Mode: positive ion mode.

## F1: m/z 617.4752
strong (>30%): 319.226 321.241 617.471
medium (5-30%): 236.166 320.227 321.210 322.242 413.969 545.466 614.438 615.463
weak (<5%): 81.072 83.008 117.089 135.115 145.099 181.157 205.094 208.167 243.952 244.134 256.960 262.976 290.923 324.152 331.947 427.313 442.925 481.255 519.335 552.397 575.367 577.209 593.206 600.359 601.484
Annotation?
C36H66NaO6+; most likely C36H66O6 as [M+Na]+. No structure assigned. A better scan would help confirm this. Confidence 0.72. tR 627 s.
Peak assignments: 617.471 C36H66NaO6+ precursor; 181.157 C10H22NaO+

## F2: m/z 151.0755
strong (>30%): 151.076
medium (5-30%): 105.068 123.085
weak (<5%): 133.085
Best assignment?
The ion is C9H11O2+. A better scan would help confirm this. tR 628 s.

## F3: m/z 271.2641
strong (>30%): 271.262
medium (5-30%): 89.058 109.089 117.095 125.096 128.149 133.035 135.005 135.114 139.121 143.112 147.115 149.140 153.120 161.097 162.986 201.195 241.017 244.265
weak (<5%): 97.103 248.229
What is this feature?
Ion formula probably C17H35O2+. A better scan would help confirm this. tR 633 s.

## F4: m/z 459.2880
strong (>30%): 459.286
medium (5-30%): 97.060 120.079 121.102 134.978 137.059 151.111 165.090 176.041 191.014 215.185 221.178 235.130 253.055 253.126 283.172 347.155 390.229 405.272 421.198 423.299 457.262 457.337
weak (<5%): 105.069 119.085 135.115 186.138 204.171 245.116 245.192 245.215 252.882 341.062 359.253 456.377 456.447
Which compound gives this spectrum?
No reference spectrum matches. No formula scored well. Small ions: 121.102 C9H13+. tR 633 s.

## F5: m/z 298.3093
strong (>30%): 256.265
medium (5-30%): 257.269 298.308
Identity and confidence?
C19H40NO+; most likely C19H39NO as [M+H]+. No structure assigned. A better scan would help confirm this. Confidence 0.85. tR 634 s.
Peak assignments: 298.308 C19H40NO+ precursor; 256.265 C16H34NO+ loss of C3H6

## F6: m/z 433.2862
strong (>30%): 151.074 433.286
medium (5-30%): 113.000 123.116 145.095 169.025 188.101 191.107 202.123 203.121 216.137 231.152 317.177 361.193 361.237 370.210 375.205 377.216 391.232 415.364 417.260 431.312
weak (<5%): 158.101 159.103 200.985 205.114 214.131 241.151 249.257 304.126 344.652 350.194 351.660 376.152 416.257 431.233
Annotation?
Ion formula probably C28H37N2O2+. A better scan would help confirm this. tR 635 s.

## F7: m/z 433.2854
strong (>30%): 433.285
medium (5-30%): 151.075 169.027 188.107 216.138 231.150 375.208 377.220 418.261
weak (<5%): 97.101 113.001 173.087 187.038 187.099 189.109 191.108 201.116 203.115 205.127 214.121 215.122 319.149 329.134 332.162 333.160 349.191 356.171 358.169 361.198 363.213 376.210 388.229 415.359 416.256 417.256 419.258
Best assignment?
C28H37N2O2+; most likely C28H36N2O2 as [M+H]+. No structure assigned. Confidence 0.85. tR 636 s.
Candidates for C28H36N2O2 [M+H]+, with the chance of each: CCOc1ccc2c(c1)C(C)=CC(C)(C)N2c1cc(OCC)cc2c1NC(C)(C)C=C2C 44%; none of these 56%
Peak assignments: 433.285 C28H37N2O2+ precursor; 417.256 C27H33N2O2+ loss of CH4; 416.256 C28H34NO2+ loss of NH3; 388.229 C26H30NO2+ loss of C2H7N; 377.220 C24H29N2O2+ loss of C4H8; 375.208 C24H27N2O2+ loss of C4H10; 349.191 C22H25N2O2+ loss of C6H12; 333.160 C21H21N2O2+; 332.162 C22H22NO2+; 231.150 C14H19N2O+; 216.138 C14H18NO+; 214.121 C14H16NO+; 191.108 C12H15O2+; 188.107 C12H14NO+; 151.075 C9H11O2+; 97.101 C7H13+

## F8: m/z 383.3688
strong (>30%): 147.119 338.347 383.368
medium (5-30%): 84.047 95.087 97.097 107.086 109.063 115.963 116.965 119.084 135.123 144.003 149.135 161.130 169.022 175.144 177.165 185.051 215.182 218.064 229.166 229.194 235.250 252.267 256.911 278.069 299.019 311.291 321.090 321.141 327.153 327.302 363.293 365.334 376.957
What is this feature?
The ion is C28H47+. A better scan would help confirm this. Much of the strong signal is not assigned to this ion. tR 639 s.

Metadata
Sample origin: Mus musculus
MS platform: maXis
Study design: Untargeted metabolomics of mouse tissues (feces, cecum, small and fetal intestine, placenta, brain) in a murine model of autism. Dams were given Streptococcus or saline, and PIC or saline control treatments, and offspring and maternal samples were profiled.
Sample: treatment: control with PIC; material: cecum
Title: CalTech murine model autism study
